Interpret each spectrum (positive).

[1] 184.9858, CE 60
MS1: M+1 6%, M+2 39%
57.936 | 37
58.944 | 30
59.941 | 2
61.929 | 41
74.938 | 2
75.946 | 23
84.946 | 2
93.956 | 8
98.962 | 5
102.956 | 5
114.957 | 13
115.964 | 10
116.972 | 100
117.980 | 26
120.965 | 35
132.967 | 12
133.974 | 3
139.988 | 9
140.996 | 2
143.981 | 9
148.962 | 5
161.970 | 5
Likely inorganic or metal-containing ion. Observed at 560 s.

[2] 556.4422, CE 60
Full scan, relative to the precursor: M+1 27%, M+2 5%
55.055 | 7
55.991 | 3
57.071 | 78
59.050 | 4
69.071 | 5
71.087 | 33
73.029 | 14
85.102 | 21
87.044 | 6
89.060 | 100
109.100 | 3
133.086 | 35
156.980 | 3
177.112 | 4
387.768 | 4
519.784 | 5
Likely Octaethylene glycol monododecyl ether, CCCCCCCCCCCCOCCOCCOCCOCCOCCOCCOCCOCCO or a close isomer (C28H58O9, [M+NH4]+). Class: Organooxygen compounds. Observed at 567 s.
Candidates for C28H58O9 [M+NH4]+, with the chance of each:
  Octaethylene glycol monododecyl ether, CCCCCCCCCCCCOCCOCCOCCOCCOCCOCCOCCOCCO (0.73)
  none of these (0.27)

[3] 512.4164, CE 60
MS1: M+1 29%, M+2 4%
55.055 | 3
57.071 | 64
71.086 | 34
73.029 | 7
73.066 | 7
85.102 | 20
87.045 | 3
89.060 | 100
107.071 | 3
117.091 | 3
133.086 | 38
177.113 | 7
Tentatively Dodecylheptaglycol, CCCCCCCCCCCCOCCOCCOCCOCCOCCOCCOCCO or a related isomer (C26H54O8, [M+NH4]+). Class: Organooxygen compounds. Observed at 571 s.
Candidates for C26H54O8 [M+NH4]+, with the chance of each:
  Dodecylheptaglycol, CCCCCCCCCCCCOCCOCCOCCOCCOCCOCCOCCO (0.53)
  none of these (0.47)

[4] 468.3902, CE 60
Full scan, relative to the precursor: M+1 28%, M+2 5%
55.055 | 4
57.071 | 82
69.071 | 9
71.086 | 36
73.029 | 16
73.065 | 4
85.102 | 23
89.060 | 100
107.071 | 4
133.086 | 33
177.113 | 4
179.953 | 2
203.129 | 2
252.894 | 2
Tentatively Hexaethylene glycol monododecyl ether, CCCCCCCCCCCCOCCOCCOCCOCCOCCOCCO or a related isomer (C24H50O7, [M+NH4]+). Class: Organooxygen compounds. Observed at 573 s.
Candidates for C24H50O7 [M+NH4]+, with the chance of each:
  Hexaethylene glycol monododecyl ether, CCCCCCCCCCCCOCCOCCOCCOCCOCCOCCO (0.54)
  none of these (0.46)

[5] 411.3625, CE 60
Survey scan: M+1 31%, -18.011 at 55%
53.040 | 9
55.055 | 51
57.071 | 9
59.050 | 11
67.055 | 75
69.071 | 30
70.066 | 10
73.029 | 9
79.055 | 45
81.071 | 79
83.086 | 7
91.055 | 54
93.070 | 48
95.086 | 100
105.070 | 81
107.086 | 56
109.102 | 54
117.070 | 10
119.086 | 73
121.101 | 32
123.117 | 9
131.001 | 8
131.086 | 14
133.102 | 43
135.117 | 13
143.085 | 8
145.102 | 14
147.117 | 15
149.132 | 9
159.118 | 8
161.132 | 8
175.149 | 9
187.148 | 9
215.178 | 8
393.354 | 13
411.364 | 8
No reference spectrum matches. Formula: undetermined. Mass differences fit H2O to 393.354. Small ions: 119.086 C9H11+, 105.070 C8H9+, 95.086 C7H11+, 81.071 C6H9+, 67.055 C5H7+. Observed at 575 s.

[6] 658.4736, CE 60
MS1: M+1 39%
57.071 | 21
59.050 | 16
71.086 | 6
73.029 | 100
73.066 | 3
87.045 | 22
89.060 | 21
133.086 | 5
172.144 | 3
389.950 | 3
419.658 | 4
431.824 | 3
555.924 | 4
Tentative composition C32H68NO12+. This spectrum alone may not be enough to confirm it. Observed at 571 s.
Candidates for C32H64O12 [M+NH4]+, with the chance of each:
  CCCCCCCCCCCCOCCOCCOCCOCCOCCOCCOCCOCCOCCOCC(=O)O (0.06)
  CCCCCCCCOCCOCCOCCOCCOCCOCCOCCOCCOCCOCC(=O)OC(C)(C)C (0.05)
  none of these (0.89)

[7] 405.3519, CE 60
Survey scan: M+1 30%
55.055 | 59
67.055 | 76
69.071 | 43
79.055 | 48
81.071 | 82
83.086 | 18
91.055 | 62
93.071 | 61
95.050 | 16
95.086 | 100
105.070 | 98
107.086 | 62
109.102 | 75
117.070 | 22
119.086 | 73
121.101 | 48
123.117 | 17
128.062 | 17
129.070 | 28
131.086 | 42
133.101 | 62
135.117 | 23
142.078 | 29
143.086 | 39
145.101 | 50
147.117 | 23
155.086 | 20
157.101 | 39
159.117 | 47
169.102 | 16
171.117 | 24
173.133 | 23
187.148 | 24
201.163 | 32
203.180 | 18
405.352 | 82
Tentative composition C30H45+. Observed at 558 s.

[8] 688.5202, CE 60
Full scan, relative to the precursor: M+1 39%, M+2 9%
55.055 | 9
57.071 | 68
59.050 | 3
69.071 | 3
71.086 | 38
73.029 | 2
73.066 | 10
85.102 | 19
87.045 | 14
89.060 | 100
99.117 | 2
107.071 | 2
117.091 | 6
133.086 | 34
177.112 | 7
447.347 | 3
Tentatively CCCCCCCCCCCCOCCOCCOCCOCCOCCOCCOCCOCCOCCOCCOCCO or a related isomer (C34H70O12, [M+NH4]+). Class: Organooxygen compounds. Observed at 560 s.
Candidates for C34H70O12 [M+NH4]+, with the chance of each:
  CCCCCCCCCCCCOCCOCCOCCOCCOCCOCCOCCOCCOCCOCCOCCO (0.57)
  none of these (0.43)

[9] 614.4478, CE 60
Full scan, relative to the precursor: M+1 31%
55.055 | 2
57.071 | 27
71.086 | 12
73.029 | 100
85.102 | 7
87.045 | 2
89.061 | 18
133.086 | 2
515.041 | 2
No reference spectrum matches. Formula candidates: C30H64NO11+ (score 0.73, explains 66%). Top candidate: [M+NH4]+ of C30H60O11. Small ions: 89.061 C4H9O2+, 85.102 C6H13+, 73.029 C3H5O2+, 71.086 C5H11+. Observed at 573 s.

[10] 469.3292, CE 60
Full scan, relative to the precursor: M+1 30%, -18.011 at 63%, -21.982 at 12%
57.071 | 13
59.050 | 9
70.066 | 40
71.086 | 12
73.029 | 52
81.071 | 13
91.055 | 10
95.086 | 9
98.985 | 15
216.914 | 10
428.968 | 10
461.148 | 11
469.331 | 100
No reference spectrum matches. Formula candidates: C25H45N2O6+ (score 0.09, explains 57%). Small ions: 91.055 C7H7+, 81.071 C6H9+, 73.029 C3H5O2+, 71.086 C5H11+, 70.066 C4H8N+. Observed at 566 s.

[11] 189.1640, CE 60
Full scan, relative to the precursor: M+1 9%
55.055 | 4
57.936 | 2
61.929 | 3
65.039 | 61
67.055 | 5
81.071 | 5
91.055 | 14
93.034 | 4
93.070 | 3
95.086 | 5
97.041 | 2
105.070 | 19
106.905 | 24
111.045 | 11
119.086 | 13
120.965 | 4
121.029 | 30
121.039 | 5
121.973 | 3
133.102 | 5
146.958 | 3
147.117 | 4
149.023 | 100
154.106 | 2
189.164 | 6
The ion is C14H21+. A better scan would help confirm this. Some main peaks are unassigned, so the spectrum may be mixed. Observed at 562 s.

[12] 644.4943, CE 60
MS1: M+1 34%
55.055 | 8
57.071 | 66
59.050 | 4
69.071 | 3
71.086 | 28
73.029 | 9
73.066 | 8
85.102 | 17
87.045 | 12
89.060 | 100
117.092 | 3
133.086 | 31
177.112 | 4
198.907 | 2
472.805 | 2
Tentatively CCCCCCCCCCCCOCCOCCOCCOCCOCCOCCOCCOCCOCCOCCO or a related isomer (C32H66O11, [M+NH4]+). Class: Organooxygen compounds. Observed at 562 s.
Candidates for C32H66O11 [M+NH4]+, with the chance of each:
  CCCCCCCCCCCCOCCOCCOCCOCCOCCOCCOCCOCCOCCOCCO (0.53)
  none of these (0.47)

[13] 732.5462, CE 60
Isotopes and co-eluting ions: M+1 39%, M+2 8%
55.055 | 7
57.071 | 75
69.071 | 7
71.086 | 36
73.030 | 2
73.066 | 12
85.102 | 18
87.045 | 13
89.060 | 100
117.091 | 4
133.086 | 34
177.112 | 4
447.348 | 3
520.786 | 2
C36H78NO13+; most likely C36H74O13 as [M+NH4]+. No structure assigned. Class: Organooxygen compounds. Observed at 558 s.
Candidates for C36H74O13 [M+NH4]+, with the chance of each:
  CCCCCCCCCCCCOCCOCCOCCOCCOCCOCCOCCOCCOCCOCCOCCOCCO (0.46)
  none of these (0.54)

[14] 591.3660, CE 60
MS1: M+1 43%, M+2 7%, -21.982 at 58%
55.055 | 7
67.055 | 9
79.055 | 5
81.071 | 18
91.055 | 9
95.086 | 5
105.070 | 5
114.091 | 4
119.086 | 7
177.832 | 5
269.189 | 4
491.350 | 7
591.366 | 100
Tentative composition C35H52NaO6+. This ion alone may not settle the call. Observed at 577 s.

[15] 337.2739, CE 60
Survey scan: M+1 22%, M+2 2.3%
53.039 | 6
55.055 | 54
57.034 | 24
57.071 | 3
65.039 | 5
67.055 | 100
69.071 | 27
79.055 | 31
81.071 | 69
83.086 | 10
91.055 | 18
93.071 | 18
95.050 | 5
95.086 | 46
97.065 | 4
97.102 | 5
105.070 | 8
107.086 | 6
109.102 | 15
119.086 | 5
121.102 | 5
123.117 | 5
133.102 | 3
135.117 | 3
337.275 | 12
A weak lead: MG 18:2, C21H38O4, [M+H-H2O]+. Observed at 577 s.

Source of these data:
Organism: Rattus norvegicus
Acquired on: Thermo Q Exactive Orbitrap
Run details: health: healthy control; treatment: normal saline (control); material: feces; concentration: 0.90%; duration: 2 weeks; chromatography: Reversed phase; ACQUITY UPLC HSS T3 (100 x 2.1mm, 1.8um)
Study: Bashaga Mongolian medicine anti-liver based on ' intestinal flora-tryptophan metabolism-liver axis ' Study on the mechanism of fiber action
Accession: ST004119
